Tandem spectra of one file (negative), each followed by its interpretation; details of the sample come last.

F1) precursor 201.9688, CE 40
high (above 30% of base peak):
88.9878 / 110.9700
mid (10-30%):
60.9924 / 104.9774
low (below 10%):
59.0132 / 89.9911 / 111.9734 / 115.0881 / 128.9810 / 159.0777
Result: Likely inorganic or metal-containing ion. (p = 0.80) The spectrum may be mixed. It comes off at 96 s.

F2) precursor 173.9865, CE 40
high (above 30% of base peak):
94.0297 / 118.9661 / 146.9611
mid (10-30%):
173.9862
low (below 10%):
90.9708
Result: C5H4NO4S-; most likely C5H5NO4S as [M-H]-. No structure assigned. It comes off at 101 s.

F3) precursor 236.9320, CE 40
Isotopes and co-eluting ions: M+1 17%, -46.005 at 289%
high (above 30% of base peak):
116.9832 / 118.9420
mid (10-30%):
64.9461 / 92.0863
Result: Likely inorganic or metal-containing ion. (p = 0.65). It comes off at 109 s.

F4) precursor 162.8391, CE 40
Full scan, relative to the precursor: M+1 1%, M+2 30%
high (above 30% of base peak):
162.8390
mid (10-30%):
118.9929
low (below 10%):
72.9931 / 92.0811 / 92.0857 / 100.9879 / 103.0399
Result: No annotation. It comes off at 134 s.

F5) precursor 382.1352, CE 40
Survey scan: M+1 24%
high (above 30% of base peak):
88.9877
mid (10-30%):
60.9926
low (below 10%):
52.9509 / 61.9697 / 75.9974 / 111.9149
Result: Tentatively Glycan Lacto-N-biose, CC(=O)NC1C(O)OC(CO)C(O)C1OC1OC(CO)C(O)C(O)C1O or a related isomer (C14H25NO11, [M-H]-). (p = 0.52). It comes off at 179 s.
Peak assignments: 60.9926 = CHO3- | 88.9877 = C2HO4-

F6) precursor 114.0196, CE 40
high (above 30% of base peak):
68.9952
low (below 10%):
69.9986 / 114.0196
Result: Ion formula probably C4H4NO3-. This spectrum alone may not be enough to confirm it. Much of the strong signal is not assigned to this ion. It comes off at 195 s.

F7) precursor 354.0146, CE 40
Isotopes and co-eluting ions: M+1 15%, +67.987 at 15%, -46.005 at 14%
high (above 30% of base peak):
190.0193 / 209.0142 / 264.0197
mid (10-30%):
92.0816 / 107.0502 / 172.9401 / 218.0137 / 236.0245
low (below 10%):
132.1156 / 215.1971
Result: Tentative formulas, best first: C10H14NO9P2- (69% of fragment height). Assuming C10H14NO9P2-: assigned ions: 264.0197 C8H12NO5P2-, 236.0245 C7H12NO4P2-, 218.0137 C7H10NO3P2-, 209.0142 C6H11O4P2-, 107.0502 C7H7O-. It comes off at 205 s.

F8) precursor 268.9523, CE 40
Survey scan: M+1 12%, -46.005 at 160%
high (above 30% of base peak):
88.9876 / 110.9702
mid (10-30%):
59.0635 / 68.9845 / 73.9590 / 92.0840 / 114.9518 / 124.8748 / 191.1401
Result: Likely inorganic or metal-containing ion. (p = 0.80). It comes off at 234 s.

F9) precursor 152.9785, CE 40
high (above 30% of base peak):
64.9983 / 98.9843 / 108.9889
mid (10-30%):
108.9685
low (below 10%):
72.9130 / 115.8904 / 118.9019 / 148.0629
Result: Neutral losses: CO2 to 108.9889. It comes off at 273 s.

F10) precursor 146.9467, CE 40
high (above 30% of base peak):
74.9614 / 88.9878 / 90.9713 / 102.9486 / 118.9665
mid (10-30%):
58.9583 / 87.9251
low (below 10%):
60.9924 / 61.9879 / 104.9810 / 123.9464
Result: Likely inorganic or metal-containing ion. (p = 0.80) The spectrum may be mixed. It comes off at 274 s.

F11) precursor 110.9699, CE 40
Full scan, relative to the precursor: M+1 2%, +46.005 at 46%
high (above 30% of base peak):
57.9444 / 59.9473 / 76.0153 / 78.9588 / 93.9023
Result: Likely inorganic or metal-containing ion. (p = 0.65). It comes off at 316 s.

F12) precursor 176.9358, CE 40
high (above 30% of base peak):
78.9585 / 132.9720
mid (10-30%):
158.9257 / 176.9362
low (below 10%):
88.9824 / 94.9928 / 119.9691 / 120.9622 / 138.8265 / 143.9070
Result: Likely inorganic or metal-containing ion. (p = 0.65). It comes off at 332 s.

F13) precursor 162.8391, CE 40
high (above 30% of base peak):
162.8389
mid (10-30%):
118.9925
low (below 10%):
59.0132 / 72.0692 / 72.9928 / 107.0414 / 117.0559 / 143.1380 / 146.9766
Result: Unknown. It comes off at 360 s.

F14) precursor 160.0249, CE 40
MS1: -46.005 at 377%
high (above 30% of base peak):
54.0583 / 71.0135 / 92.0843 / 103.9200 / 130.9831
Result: Ion formula probably C5H6NO5-. Much of the strong signal is not assigned to this ion. It comes off at 361 s.

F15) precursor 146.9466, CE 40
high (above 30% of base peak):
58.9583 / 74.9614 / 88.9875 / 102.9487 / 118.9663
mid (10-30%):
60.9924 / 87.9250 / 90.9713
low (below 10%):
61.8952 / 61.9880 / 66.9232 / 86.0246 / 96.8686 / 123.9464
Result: Likely inorganic or metal-containing ion. (p = 0.80) The spectrum may be mixed. It comes off at 361 s.

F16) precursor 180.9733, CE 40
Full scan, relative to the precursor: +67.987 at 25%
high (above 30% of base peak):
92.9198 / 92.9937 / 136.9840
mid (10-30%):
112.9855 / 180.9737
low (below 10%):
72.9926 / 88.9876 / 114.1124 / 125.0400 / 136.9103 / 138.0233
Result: Likely inorganic or metal-containing ion. (p = 0.80). It comes off at 365 s.

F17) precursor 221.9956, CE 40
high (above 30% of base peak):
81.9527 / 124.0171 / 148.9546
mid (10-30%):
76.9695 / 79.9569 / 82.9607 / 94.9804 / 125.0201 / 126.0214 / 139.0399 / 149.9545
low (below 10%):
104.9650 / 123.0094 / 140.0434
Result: Likely inorganic or metal-containing ion. (p = 0.65) The spectrum may be mixed. It comes off at 378 s.

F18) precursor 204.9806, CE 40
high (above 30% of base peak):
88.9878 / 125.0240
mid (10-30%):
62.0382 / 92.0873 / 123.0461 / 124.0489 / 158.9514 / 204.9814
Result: Ion formula probably C6H5O6S-. A better scan would help confirm this. (p = 0.77). It comes off at 382 s.
Ranked candidates for C6H6O6S [M-H]-: 3-Hydroxy-2-methyl-4-pyrone sulfate, Cc1occc(=O)c1OS(=O)(=O)O 0.26 | none of these 0.74
Peak assignments: 88.9878 = C2HO4- | 125.0240 = C6H5O3- | 204.9814 = C6H5O6S- (precursor)

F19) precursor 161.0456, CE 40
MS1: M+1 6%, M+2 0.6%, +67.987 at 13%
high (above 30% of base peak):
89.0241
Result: Ion formula probably C6H9O5-. This ion alone may not settle the call. (p = 0.56). It comes off at 384 s.
Peak assignments: 89.0241 = C3H5O3-

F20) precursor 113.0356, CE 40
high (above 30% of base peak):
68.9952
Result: C4H5N2O2-; most likely C4H6N2O2 as [M-H]-. No structure assigned. Much of the strong signal is not assigned to this ion. The spectrum may be mixed. It comes off at 391 s.

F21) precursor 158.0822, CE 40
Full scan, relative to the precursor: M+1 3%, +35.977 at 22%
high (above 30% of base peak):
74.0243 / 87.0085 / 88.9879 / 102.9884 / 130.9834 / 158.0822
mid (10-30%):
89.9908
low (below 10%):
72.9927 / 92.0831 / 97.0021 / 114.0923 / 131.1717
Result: C7H12NO3-; most likely C7H13NO3 as [M-H]-. No structure assigned. Much of the strong signal is not assigned to this ion. It comes off at 403 s.

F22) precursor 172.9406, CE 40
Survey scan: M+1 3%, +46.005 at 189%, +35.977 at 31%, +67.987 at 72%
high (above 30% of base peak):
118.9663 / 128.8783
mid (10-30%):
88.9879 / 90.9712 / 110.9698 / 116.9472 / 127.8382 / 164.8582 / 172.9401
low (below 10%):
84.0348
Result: Likely inorganic or metal-containing ion. (p = 0.80). It comes off at 407 s.

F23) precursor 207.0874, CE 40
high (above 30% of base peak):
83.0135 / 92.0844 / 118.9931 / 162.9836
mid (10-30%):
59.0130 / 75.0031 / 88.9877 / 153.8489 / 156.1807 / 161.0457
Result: Ion formula probably C8H15O6-. Much of the strong signal is not assigned to this ion. The spectrum may be mixed. It comes off at 407 s.

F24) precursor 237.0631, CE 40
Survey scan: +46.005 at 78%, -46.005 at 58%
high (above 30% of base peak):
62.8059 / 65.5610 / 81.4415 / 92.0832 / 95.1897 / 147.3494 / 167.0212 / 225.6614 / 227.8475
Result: Ion formula probably C9H9N4O4-. Much of the strong signal is not assigned to this ion. It comes off at 408 s.

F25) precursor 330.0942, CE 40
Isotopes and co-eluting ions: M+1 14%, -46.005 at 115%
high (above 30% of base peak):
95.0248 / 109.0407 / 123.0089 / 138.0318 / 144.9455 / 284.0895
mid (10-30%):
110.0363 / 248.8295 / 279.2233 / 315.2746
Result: Ion formula probably C12H16N3O8-. (p = 0.87). It comes off at 410 s.
Peak assignments: 95.0248 = C4H3N2O- | 109.0407 = C5H5N2O- | 110.0363 = C4H4N3O- | 138.0318 = C5H4N3O2- | 284.0895 = C11H14N3O6-

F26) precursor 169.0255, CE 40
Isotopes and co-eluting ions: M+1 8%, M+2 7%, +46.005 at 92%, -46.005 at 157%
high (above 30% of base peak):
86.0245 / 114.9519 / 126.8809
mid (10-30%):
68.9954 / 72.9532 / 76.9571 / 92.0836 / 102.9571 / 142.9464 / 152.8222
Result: Ion formula probably C6H5N2O4-. A better scan would help confirm this. Much of the strong signal is not assigned to this ion. It comes off at 410 s.

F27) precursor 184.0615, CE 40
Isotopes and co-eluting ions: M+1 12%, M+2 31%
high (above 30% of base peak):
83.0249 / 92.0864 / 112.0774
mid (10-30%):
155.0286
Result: Ion formula probably C8H10NO4-. Much of the strong signal is not assigned to this ion. It comes off at 434 s.

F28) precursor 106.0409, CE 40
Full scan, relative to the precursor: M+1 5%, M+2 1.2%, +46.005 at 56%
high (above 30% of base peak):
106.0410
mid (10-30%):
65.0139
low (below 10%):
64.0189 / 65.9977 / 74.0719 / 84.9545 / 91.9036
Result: C5H4N3-; most likely C5H5N3 as [M-H]-. No structure assigned. (p = 0.86). It comes off at 446 s.
Ranked candidates for C5H5N3 [M-H]-: 5H-imidazo[1,2-b]pyrazole, c1cn2[nH]ccc2n1 0.12 | none of these 0.88
Peak assignments: 64.0189 = C4H2N- | 65.0139 = C3HN2- | 106.0410 = C5H4N3- (precursor)

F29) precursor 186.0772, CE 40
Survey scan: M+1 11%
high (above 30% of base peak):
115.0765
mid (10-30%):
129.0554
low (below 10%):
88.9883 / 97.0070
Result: C8H12NO4-; most likely C8H13NO4 as [M-H]-. No structure assigned. Class: Carboxylic acids and derivatives. (p = 0.78). It comes off at 447 s.
Peak assignments: 88.9883 = C2HO4- | 115.0765 = C6H11O2- | 129.0554 = C6H9O3-

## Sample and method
Source: Canis lupus familiaris
Instrument: Thermo Q Exactive Orbitrap
Preparation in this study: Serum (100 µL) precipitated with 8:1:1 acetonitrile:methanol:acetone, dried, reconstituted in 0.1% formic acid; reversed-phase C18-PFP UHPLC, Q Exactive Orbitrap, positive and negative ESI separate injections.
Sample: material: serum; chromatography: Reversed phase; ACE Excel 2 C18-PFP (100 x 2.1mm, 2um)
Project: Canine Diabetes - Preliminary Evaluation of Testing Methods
